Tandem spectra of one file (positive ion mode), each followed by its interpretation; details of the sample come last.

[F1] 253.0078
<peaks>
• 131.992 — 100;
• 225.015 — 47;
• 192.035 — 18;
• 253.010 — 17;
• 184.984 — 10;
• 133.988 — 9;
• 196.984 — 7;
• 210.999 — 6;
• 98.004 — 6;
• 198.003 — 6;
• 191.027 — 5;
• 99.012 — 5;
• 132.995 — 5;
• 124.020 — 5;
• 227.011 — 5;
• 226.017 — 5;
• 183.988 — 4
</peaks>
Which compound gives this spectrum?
Tentative formulas, best first: C10H9N2O2S2+ 0.41. Observed at 230 s.

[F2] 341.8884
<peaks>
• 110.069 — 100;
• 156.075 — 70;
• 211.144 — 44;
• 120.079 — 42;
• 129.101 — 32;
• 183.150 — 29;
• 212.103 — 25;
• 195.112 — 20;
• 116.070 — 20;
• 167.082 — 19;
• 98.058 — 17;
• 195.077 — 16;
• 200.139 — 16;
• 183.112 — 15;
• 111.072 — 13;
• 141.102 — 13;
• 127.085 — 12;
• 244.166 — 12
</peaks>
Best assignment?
Low-mass fragments fit 116.070 C5H10NO2+. Observed at 239 s.

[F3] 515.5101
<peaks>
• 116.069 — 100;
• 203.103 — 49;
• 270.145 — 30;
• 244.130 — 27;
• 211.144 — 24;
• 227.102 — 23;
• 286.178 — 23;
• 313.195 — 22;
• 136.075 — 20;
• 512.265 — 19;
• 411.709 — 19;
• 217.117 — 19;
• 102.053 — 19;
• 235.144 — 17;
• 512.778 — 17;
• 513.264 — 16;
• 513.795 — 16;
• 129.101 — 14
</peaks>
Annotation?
Tentative formulas, best first: C31H67N2O3+ 0.37. Low-mass fragments fit 116.069 C5H10NO2+, 102.053 C4H8NO2+. Observed at 256 s.

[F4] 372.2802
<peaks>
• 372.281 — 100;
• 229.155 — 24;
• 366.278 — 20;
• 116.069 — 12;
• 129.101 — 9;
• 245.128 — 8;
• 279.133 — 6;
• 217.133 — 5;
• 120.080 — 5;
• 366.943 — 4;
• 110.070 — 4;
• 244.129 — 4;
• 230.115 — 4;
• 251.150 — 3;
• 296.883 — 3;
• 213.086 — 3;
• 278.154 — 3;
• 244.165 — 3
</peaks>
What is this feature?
Low-mass fragments fit 116.069 C5H10NO2+. Observed at 298 s.

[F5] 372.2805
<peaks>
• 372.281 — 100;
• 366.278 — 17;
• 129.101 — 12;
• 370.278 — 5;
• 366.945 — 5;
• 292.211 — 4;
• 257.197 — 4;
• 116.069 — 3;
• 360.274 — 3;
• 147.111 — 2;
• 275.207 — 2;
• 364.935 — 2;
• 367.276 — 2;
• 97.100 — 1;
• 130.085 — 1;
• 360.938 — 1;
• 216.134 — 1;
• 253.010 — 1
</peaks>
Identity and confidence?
Low-mass fragments fit 116.069 C5H10NO2+, 97.100 C7H13+. Observed at 334 s.

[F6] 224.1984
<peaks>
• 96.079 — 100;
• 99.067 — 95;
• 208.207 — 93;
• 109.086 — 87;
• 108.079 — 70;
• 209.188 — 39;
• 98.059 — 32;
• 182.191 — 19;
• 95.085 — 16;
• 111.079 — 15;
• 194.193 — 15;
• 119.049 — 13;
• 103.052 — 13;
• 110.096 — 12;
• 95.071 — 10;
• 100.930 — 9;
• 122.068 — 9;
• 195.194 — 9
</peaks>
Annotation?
Low-mass fragments fit 110.096 C7H12N+. Observed at 421 s.

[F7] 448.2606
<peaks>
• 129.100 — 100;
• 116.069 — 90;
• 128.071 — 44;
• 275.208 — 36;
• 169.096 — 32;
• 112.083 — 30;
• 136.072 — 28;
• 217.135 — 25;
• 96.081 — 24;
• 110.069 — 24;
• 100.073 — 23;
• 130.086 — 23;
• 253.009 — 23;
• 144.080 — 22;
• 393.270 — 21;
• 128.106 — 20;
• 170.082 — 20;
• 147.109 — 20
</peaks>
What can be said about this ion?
Tentative formulas, best first: C24H38N3O3S+ 0.16. Low-mass fragments fit 144.080 C10H10N+, 128.071 C6H10NO2+, 116.069 C5H10NO2+, 96.081 C6H10N+. Observed at 428 s.

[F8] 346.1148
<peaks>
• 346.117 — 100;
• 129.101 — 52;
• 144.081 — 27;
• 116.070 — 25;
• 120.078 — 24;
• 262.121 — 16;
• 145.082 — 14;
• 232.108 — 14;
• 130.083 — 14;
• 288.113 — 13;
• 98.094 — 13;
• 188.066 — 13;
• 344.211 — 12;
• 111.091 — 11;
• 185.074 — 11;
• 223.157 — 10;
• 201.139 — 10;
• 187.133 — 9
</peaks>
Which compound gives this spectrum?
Low-mass fragments fit 116.070 C5H10NO2+, 98.094 C6H12N+. Observed at 428 s.

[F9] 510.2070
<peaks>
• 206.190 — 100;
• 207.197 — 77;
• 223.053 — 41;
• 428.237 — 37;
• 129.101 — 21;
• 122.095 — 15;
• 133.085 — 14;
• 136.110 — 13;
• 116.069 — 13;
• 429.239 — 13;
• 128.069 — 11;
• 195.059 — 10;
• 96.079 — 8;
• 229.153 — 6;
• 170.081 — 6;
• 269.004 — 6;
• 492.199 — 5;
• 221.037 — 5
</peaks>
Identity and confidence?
Tentative formulas, best first: C24H36N3O5S2+ 0.13. Low-mass fragments fit 116.069 C5H10NO2+. Observed at 437 s.

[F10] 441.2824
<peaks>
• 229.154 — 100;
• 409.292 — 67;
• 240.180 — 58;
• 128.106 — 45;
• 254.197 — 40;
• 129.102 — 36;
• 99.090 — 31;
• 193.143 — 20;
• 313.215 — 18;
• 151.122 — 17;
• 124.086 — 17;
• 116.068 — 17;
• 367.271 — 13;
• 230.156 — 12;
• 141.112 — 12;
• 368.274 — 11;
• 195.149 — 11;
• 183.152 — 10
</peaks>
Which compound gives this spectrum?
Low-mass fragments fit 116.068 C5H10NO2+, 99.090 C5H11N2+. Observed at 438 s.

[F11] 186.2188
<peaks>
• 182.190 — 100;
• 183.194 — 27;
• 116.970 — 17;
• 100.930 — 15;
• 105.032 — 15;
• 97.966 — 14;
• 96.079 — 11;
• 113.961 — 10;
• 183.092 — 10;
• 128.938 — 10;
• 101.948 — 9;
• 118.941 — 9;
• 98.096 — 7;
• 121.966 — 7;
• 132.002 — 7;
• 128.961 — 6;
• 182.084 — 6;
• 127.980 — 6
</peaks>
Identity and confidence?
Ion formula probably C12H28N+. A better scan would help confirm this. Much of the strong signal is not assigned to this ion. Observed at 502 s.

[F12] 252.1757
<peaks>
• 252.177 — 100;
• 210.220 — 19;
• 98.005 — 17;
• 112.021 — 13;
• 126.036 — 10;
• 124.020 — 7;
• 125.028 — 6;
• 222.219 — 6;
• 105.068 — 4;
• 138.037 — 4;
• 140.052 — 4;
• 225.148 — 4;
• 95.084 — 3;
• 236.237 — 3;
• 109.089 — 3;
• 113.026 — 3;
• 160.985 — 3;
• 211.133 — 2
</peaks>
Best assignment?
No confident match or formula. Observed at 503 s.

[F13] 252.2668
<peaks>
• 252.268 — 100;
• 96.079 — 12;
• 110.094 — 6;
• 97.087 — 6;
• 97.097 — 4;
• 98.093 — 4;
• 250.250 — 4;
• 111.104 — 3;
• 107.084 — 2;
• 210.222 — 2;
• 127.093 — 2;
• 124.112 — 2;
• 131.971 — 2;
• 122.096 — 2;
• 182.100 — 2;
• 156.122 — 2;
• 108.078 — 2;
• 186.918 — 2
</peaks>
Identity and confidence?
Ion formula probably C17H34N+. A better scan would help confirm this. Observed at 585 s.

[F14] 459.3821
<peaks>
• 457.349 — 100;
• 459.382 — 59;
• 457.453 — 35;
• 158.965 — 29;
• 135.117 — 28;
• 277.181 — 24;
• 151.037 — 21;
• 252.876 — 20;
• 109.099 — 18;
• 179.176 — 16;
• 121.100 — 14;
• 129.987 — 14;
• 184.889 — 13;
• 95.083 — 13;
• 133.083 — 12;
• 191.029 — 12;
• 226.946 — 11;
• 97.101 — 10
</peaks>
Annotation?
Low-mass fragments fit 135.117 C10H15+, 97.101 C7H13+. Observed at 879 s.

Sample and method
Sample origin: Xenorhabdus
MS platform: impact
Preparation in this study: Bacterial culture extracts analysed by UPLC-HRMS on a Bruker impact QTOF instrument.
Project: Xenorhabdus Photorhabdus GoetheUni
